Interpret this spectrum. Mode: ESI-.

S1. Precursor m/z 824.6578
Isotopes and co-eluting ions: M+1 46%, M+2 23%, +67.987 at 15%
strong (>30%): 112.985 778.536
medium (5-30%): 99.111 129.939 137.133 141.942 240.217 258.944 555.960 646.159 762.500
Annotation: Ion formula C46H91NNaO9-; adduct and structure open. This ion alone may not settle the call. Much of the strong signal is not assigned to this ion. Retention 10.4 min. Energy setting: 35.

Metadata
Species: Homo sapiens
Acquired on: Obitrap ID-X Tribrid
Method: HILIC, negative ESI, metabolomics
Decomposition stage: Skeletonised
Clinical group: deceased body donor
Time: 834 days post-mortem
Material: tibial bone
Study: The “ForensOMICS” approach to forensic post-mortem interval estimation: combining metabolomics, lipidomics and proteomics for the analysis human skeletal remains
